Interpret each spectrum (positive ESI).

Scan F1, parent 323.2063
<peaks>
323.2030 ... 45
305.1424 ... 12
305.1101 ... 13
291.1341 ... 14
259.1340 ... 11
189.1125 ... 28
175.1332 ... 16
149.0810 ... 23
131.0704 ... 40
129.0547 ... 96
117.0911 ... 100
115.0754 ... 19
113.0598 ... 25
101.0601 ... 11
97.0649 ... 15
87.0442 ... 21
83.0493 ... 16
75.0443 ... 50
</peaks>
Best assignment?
Low-mass fragments fit 131.0704 C6H11O3+, 117.0911 C6H13O2+, 115.0754 C6H11O2+, 113.0598 C6H9O2+, 101.0601 C5H9O2+, 97.0649 C6H9O+, 87.0442 C4H7O2+, 83.0493 C5H7O+, 75.0443 C3H7O2+. Observed at 4.3 min.

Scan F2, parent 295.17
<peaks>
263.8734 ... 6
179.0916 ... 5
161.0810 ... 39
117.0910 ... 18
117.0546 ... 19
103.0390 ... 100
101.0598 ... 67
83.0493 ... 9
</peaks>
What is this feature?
Low-mass fragments fit 117.0546 C5H9O3+, 103.0390 C4H7O3+, 101.0598 C5H9O2+, 83.0493 C5H7O+. Observed at 4.5 min.

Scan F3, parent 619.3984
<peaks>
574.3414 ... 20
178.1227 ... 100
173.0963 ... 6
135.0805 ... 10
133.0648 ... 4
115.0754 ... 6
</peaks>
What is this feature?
Low-mass fragments fit 135.0805 C9H11O+, 115.0754 C6H11O2+. Observed at 4.7 min.

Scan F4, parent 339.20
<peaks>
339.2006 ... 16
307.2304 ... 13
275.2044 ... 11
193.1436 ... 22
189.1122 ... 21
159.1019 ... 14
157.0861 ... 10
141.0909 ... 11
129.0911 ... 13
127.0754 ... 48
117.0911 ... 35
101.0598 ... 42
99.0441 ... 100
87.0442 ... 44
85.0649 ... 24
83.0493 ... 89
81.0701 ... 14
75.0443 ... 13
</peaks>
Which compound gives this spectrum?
Low-mass fragments fit 159.1019 C8H15O3+, 157.0861 C8H13O3+, 129.0911 C7H13O2+, 127.0754 C7H11O2+, 117.0911 C6H13O2+, 101.0598 C5H9O2+, 99.0441 C5H7O2+, 87.0442 C4H7O2+, 85.0649 C5H9O+, 83.0493 C5H7O+, 81.0701 C6H9+, 75.0443 C3H7O2+. Observed at 4.2 min.

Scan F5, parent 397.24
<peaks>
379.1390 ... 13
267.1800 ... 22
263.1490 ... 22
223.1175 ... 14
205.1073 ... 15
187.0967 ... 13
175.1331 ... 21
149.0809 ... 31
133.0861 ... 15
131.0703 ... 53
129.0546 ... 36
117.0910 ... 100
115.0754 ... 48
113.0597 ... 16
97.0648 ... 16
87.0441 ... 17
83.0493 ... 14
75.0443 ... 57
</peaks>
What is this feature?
Low-mass fragments fit 133.0861 C6H13O3+, 131.0703 C6H11O3+, 117.0910 C6H13O2+, 115.0754 C6H11O2+, 97.0648 C6H9O+, 87.0441 C4H7O2+, 83.0493 C5H7O+, 75.0443 C3H7O2+. Observed at 4.4 min.

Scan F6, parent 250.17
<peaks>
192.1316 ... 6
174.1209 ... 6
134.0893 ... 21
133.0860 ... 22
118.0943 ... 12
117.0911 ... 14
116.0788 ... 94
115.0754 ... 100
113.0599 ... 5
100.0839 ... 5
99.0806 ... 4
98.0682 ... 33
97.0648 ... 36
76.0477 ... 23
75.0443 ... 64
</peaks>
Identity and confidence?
No annotation. Observed at 4.5 min.

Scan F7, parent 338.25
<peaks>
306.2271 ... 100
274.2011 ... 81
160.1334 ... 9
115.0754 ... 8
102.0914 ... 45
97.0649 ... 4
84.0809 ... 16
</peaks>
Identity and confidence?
Low-mass fragments fit 115.0754 C6H11O2+, 102.0914 C5H12NO+, 84.0809 C5H10N+. Possible markers: 84.0809 (lysine or pipecolate immonium). Observed at 4.3 min.

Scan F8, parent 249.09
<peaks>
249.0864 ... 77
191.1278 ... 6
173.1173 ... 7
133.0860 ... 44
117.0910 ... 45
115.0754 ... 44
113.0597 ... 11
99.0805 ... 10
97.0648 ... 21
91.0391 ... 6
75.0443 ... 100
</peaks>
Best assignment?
Low-mass fragments fit 133.0860 C6H13O3+, 117.0910 C6H13O2+, 115.0754 C6H11O2+, 113.0597 C6H9O2+, 99.0805 C6H11O+, 97.0648 C6H9O+, 91.0391 C3H7O3+, 75.0443 C3H7O2+. Possible markers: 133.0860 (polyethylene glycol unit). Observed at 4.3 min.

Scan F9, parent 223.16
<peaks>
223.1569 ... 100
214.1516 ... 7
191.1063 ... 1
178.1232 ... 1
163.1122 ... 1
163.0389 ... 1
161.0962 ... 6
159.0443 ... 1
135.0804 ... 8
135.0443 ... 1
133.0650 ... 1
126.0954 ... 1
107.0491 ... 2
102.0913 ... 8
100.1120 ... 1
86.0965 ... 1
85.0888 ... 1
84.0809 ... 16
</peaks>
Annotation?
Low-mass fragments fit 102.0913 C5H12NO+, 100.1120 C6H14N+, 86.0965 C5H12N+. Observed at 4.8 min.

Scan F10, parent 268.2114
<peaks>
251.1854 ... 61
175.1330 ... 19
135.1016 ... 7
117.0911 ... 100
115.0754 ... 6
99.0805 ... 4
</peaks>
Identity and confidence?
Low-mass fragments fit 135.1016 C6H15O3+. Observed at 4.6 min.

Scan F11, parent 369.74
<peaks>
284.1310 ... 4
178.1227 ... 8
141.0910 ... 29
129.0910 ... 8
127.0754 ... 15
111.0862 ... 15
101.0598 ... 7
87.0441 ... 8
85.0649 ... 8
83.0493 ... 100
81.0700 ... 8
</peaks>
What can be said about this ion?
Low-mass fragments fit 127.0754 C7H11O2+, 101.0598 C5H9O2+, 87.0441 C4H7O2+, 85.0649 C5H9O+, 83.0493 C5H7O+, 81.0700 C6H9+. Observed at 4.7 min.

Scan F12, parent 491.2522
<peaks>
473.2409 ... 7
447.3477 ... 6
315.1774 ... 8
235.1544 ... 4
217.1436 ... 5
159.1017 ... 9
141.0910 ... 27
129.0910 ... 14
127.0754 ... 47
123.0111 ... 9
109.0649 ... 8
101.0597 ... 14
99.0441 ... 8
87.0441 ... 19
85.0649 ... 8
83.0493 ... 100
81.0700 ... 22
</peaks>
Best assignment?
Low-mass fragments fit 159.1017 C8H15O3+, 141.0910 C8H13O2+, 129.0910 C7H13O2+, 127.0754 C7H11O2+, 109.0649 C7H9O+, 101.0597 C5H9O2+, 99.0441 C5H7O2+, 87.0441 C4H7O2+, 85.0649 C5H9O+, 83.0493 C5H7O+, 81.0700 C6H9+. Observed at 4.4 min.

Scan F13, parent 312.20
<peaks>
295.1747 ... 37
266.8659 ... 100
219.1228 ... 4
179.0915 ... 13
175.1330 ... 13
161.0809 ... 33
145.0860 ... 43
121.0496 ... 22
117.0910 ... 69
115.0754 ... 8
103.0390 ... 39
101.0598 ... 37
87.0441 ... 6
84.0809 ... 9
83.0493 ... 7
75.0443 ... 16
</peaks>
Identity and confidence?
Low-mass fragments fit 117.0910 C6H13O2+, 115.0754 C6H11O2+, 103.0390 C4H7O3+, 101.0598 C5H9O2+, 87.0441 C4H7O2+, 84.0809 C5H10N+, 83.0493 C5H7O+, 75.0443 C3H7O2+. Observed at 4.6 min.

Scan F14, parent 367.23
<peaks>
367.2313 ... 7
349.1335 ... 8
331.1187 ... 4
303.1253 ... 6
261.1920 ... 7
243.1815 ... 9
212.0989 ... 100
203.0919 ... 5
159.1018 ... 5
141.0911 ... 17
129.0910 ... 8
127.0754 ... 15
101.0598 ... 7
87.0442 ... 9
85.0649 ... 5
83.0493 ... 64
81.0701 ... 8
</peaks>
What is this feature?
Low-mass fragments fit 141.0911 C8H13O2+, 127.0754 C7H11O2+, 101.0598 C5H9O2+, 87.0442 C4H7O2+, 85.0649 C5H9O+, 83.0493 C5H7O+, 81.0701 C6H9+. Observed at 4.1 min.

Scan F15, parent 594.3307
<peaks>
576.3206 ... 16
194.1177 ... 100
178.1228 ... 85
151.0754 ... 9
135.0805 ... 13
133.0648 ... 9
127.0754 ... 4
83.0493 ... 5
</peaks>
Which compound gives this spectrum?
Low-mass fragments fit 135.0805 C9H11O+. Observed at 4.6 min.

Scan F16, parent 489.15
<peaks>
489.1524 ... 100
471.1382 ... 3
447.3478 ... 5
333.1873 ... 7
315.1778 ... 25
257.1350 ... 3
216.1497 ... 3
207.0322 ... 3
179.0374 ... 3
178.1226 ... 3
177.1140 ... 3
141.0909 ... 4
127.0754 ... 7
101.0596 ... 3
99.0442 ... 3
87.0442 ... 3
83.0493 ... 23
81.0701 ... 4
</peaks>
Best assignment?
Low-mass fragments fit 127.0754 C7H11O2+, 99.0442 C5H7O2+, 87.0442 C4H7O2+, 83.0493 C5H7O+, 81.0701 C6H9+. Observed at 4.4 min.

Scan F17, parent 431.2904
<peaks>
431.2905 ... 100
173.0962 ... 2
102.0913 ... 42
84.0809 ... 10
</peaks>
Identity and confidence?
Low-mass fragments fit 84.0809 C5H10N+. Possible markers: 84.0809 (lysine or pipecolate immonium). Observed at 4.7 min.

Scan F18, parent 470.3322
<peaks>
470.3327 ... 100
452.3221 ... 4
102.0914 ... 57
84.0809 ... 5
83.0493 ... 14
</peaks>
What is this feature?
Low-mass fragments fit 102.0914 C5H12NO+, 84.0809 C5H10N+, 83.0493 C5H7O+. Observed at 4.1 min.

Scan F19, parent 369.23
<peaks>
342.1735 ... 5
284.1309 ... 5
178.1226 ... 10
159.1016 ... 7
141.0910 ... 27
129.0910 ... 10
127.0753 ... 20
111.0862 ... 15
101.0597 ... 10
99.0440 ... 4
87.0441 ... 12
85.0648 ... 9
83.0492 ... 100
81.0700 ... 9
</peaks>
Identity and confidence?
Low-mass fragments fit 87.0441 C4H7O2+, 85.0648 C5H9O+, 83.0492 C5H7O+, 81.0700 C6H9+. Observed at 4.7 min.

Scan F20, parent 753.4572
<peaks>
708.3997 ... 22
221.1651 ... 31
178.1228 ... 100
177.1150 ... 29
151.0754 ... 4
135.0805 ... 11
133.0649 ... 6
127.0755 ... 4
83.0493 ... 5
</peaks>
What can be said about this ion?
Low-mass fragments fit 135.0805 C9H11O+. Observed at 4.3 min.

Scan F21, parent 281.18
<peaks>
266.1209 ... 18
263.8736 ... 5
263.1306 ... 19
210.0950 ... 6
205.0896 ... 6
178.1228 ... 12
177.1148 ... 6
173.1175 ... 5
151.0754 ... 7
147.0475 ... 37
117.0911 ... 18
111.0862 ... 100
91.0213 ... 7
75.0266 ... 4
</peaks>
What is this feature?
Low-mass fragments fit 117.0911 C6H13O2+. Observed at 4.3 min.

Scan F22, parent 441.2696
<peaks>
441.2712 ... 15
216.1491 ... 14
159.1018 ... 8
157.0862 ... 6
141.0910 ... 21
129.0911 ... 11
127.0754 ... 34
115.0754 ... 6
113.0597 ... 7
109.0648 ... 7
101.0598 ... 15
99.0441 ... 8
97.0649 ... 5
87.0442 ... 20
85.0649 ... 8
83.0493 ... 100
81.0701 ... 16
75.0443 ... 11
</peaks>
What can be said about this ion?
Low-mass fragments fit 159.1018 C8H15O3+, 157.0862 C8H13O3+, 141.0910 C8H13O2+, 129.0911 C7H13O2+, 127.0754 C7H11O2+, 115.0754 C6H11O2+, 109.0648 C7H9O+, 101.0598 C5H9O2+, 99.0441 C5H7O2+, 97.0649 C6H9O+, 87.0442 C4H7O2+, 85.0649 C5H9O+, 83.0493 C5H7O+, 81.0701 C6H9+, 75.0443 C3H7O2+. Observed at 4.5 min.

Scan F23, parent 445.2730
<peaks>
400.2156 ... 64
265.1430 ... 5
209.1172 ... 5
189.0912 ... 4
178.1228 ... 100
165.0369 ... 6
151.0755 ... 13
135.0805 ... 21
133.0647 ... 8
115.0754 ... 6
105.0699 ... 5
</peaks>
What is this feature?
Low-mass fragments fit 135.0805 C9H11O+, 115.0754 C6H11O2+, 105.0699 C8H9+. Observed at 4.2 min.

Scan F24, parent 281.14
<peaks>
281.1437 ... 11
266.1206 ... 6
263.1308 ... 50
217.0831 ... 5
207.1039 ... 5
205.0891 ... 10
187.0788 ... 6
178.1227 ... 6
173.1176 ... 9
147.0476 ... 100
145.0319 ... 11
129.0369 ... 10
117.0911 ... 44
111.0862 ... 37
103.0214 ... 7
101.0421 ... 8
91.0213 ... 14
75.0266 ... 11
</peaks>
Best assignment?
Low-mass fragments fit 173.1176 C9H17O3+, 117.0911 C6H13O2+. Observed at 4.3 min.

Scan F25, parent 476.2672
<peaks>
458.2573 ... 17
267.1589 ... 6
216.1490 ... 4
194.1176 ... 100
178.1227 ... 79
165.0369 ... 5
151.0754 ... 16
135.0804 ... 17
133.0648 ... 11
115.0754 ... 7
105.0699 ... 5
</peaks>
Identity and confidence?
Low-mass fragments fit 115.0754 C6H11O2+. Observed at 4.7 min.

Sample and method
Source given for the study: environmental samples
Instrument: Q Exactive
Preparation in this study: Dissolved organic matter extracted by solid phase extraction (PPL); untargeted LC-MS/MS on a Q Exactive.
Sample metadata: material: coral reef dissolved organic matter (PPL extract); extract: solid phase extraction PPL; setting: coral reef incubation experiment
Data set: Coral reef DOM - REACTOME Hawaii 2017
